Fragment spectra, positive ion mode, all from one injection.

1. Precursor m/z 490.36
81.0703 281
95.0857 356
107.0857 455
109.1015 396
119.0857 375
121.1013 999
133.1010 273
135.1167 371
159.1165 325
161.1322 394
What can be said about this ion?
The ion is C30H49O5+. What was isolated is the M+1 isotope of that ion. (p = 0.94). Eluted at 5.1 min.

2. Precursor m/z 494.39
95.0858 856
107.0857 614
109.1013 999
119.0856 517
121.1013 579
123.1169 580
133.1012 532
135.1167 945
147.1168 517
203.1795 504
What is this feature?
Tentative composition C30H53O5+. What was isolated is the M+1 isotope of that ion. (p = 0.65). Eluted at 5.1 min.

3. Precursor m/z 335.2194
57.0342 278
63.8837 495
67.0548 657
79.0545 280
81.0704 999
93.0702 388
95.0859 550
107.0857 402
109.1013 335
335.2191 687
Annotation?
By mass alone: 109.1013 C8H13+, 107.0857 C8H11+, 95.0859 C7H11+, 93.0702 C7H9+, 81.0704 C6H9+, 79.0545 C6H7+, 67.0548 C5H7+. No formula scored well. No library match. Eluted at 5.1 min.

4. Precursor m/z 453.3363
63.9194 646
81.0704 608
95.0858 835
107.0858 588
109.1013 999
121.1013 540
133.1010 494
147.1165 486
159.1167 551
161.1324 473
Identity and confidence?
By mass alone: 161.1324 C12H17+, 159.1167 C12H15+, 147.1165 C11H15+, 109.1013 C8H13+, 107.0858 C8H11+, 95.0858 C7H11+, 81.0704 C6H9+. No formula scored well. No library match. Eluted at 5.1 min.

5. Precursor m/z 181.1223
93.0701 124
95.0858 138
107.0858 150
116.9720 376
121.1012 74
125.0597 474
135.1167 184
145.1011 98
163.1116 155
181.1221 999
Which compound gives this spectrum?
By mass alone: 163.1116 C11H15O+, 125.0597 C7H9O2+, 107.0858 C8H11+, 95.0858 C7H11+, 93.0701 C7H9+. No formula scored well. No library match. Eluted at 5.1 min.

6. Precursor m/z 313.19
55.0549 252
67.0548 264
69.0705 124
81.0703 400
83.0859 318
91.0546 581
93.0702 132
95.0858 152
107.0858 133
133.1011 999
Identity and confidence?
By mass alone: 107.0858 C8H11+, 95.0858 C7H11+, 93.0702 C7H9+, 91.0546 C7H7+, 83.0859 C6H11+, 81.0703 C6H9+, 69.0705 C5H9+, 67.0548 C5H7+, 55.0549 C4H7+. Possible markers: 91.0546 (benzyl or tropylium). No formula scored well. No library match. Eluted at 5.1 min.

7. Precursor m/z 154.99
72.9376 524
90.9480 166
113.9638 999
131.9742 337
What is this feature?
Reads as inorganic or metal-containing ion. (p = 0.80). Eluted at 5.1 min.

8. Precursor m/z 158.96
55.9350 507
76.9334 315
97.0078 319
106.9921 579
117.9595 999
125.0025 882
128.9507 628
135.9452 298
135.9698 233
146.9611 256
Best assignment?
Likely calcium adduct ion: CaC4H2NO2Na+. (p = 0.69). Eluted at 5.1 min.

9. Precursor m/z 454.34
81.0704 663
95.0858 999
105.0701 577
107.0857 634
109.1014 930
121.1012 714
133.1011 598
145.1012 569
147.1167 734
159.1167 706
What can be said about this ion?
The ion is C30H45O3+. What was isolated is the M+1 isotope of that ion. (p = 0.93). Eluted at 5.2 min.

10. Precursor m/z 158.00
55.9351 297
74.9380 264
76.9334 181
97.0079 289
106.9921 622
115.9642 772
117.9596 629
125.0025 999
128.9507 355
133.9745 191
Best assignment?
Reads as inorganic or metal-containing ion. This scan alone may not settle the call. (p = 0.78). Eluted at 5.2 min.

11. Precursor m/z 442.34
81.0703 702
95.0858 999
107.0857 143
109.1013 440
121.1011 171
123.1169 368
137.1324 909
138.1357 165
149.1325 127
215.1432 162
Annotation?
Likely formula C29H44O3 ([M+H]+, ion C29H45O3+). What was isolated is the M+1 isotope of that ion. (p = 0.75). Eluted at 5.2 min.

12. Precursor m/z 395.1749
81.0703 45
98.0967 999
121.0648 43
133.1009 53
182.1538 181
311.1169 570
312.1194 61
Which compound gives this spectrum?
By mass alone: 98.0967 C6H12N+. No formula scored well. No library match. Eluted at 5.2 min.

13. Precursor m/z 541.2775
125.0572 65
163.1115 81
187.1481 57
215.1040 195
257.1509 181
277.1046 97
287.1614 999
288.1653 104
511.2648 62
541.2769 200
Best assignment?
No formula scored well. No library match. Eluted at 5.2 min.

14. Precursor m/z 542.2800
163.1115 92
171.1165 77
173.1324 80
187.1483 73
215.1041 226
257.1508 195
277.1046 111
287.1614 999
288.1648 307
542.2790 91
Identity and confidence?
Likely formula C29H42O8 ([M+Na]+, ion C29H42NaO8+). What was isolated is the M+1 isotope of that ion. (p = 0.79). Eluted at 5.2 min.

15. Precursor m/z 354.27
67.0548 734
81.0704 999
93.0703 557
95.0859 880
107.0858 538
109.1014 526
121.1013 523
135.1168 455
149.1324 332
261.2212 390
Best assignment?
By mass alone: 149.1324 C11H17+, 109.1014 C8H13+, 107.0858 C8H11+, 95.0859 C7H11+, 93.0703 C7H9+, 81.0704 C6H9+, 67.0548 C5H7+. No formula scored well. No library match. Eluted at 5.2 min.

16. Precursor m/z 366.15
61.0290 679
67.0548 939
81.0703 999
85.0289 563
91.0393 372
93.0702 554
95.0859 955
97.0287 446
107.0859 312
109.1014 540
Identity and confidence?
By mass alone: 109.1014 C8H13+, 107.0859 C8H11+, 97.0287 C5H5O2+, 95.0859 C7H11+, 93.0702 C7H9+, 91.0393 C3H7O3+, 85.0289 C4H5O2+, 81.0703 C6H9+, 67.0548 C5H7+, 61.0290 C2H5O2+. No formula scored well. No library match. Eluted at 5.2 min.

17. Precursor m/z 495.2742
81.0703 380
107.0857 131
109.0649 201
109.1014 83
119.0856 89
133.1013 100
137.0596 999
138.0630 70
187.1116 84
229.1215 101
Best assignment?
By mass alone: 119.0856 C9H11+, 109.1014 C8H13+, 109.0649 C7H9O+, 107.0857 C8H11+, 81.0703 C6H9+. No formula scored well. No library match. Eluted at 5.3 min.

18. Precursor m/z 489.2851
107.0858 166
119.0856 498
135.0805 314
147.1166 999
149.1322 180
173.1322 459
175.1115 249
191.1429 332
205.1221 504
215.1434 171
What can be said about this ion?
By mass alone: 173.1322 C13H17+, 149.1322 C11H17+, 147.1166 C11H15+, 135.0805 C9H11O+, 119.0856 C9H11+, 107.0858 C8H11+. No formula scored well. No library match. Eluted at 5.3 min.

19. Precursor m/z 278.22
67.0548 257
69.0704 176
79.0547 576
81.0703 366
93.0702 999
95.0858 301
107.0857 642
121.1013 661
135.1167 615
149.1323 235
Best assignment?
Tentative composition C18H29O2+. What was isolated is the M+1 isotope of that ion. (p = 0.68). Eluted at 5.3 min.

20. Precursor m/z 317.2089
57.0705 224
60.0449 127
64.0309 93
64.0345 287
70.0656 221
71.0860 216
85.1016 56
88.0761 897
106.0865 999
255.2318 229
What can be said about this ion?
By mass alone: 106.0865 C4H12NO2+, 88.0761 C4H10NO+, 85.1016 C6H13+, 71.0860 C5H11+, 70.0656 C4H8N+, 60.0449 C2H6NO+, 57.0705 C4H9+. Possible markers: 70.0656 (proline immonium). No formula scored well. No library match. Eluted at 5.3 min.

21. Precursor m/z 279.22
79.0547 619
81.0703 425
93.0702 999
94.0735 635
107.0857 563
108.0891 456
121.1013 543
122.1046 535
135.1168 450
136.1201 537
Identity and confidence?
By mass alone: 79.0547 C6H7+. No formula scored well. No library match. Eluted at 5.3 min.

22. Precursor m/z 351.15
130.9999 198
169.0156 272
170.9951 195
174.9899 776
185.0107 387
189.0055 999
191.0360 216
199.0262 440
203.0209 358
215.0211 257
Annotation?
Likely nickel adduct ion: NiC15H33O3S+. (p = 0.80). Eluted at 5.3 min.

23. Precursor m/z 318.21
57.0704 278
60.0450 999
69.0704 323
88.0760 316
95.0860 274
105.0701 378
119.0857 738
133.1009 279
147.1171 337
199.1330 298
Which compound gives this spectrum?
By mass alone: 105.0701 C8H9+, 95.0860 C7H11+, 88.0760 C4H10NO+, 69.0704 C5H9+, 60.0450 C2H6NO+, 57.0704 C4H9+. No formula scored well. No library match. Eluted at 5.3 min.

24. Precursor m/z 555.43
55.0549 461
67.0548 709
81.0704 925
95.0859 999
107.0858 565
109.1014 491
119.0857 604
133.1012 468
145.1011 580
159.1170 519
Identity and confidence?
By mass alone: 159.1170 C12H15+, 145.1011 C11H13+, 119.0857 C9H11+, 109.1014 C8H13+, 107.0858 C8H11+, 95.0859 C7H11+, 81.0704 C6H9+, 67.0548 C5H7+. No formula scored well. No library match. Eluted at 5.3 min.

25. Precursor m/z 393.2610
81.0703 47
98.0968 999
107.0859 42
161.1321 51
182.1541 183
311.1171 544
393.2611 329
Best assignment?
By mass alone: 161.1321 C12H17+, 98.0968 C6H12N+. No formula scored well. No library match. Eluted at 5.3 min.

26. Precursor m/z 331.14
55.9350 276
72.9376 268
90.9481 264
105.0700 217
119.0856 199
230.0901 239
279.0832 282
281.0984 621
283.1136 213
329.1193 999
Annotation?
By mass alone: 119.0856 C9H11+, 105.0700 C8H9+. No formula scored well. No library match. Eluted at 5.3 min.

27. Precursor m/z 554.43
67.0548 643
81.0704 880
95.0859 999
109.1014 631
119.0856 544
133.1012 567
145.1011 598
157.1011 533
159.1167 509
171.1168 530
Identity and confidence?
By mass alone: 171.1168 C13H15+, 159.1167 C12H15+, 157.1011 C12H13+, 145.1011 C11H13+, 119.0856 C9H11+, 109.1014 C8H13+, 95.0859 C7H11+, 81.0704 C6H9+, 67.0548 C5H7+. No formula scored well. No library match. Eluted at 5.3 min.

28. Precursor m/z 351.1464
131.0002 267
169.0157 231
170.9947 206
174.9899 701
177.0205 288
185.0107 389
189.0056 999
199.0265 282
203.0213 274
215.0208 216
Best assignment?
No formula scored well. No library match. Eluted at 5.3 min.

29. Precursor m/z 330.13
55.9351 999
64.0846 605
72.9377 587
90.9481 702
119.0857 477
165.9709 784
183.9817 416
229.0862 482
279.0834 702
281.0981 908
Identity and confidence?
Likely iron adduct ion: FeC13H28N3OS+. (p = 0.79). Eluted at 5.4 min.

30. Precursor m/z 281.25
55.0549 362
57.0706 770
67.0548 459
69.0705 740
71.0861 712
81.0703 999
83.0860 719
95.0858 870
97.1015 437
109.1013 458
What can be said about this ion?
By mass alone: 81.0703 C6H9+, 71.0861 C5H11+, 69.0705 C5H9+, 67.0548 C5H7+, 57.0706 C4H9+, 55.0549 C4H7+. No formula scored well. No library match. Eluted at 5.4 min.

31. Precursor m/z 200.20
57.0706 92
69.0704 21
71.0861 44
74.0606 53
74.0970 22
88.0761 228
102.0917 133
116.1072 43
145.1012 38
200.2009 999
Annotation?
By mass alone: 116.1072 C6H14NO+, 102.0917 C5H12NO+, 88.0761 C4H10NO+, 74.0970 C4H12N+, 74.0606 C3H8NO+, 71.0861 C5H11+, 69.0704 C5H9+, 57.0706 C4H9+. No formula scored well. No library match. Eluted at 5.4 min.

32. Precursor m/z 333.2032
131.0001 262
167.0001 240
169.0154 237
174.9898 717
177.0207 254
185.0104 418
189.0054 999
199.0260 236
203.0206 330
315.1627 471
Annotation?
No formula scored well. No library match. Eluted at 5.4 min.

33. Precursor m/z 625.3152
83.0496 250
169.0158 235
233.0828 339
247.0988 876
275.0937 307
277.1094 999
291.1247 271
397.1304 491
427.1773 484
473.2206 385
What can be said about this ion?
By mass alone: 83.0496 C5H7O+. No formula scored well. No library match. Eluted at 5.4 min.

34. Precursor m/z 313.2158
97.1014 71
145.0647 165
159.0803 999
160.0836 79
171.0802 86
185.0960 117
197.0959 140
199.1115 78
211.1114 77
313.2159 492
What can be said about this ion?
By mass alone: 97.1014 C7H13+. No formula scored well. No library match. Eluted at 5.4 min.

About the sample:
Species: Euphorbiaceae
Instrument: Q-Exactive Plus
Study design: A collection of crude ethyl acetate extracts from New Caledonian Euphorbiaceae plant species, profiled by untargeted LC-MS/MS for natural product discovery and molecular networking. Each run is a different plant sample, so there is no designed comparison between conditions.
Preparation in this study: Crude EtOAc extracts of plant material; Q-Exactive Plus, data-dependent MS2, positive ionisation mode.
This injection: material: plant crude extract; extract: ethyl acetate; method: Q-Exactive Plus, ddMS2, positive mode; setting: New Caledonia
Project: New Caledonian Euphorbiaceae part1
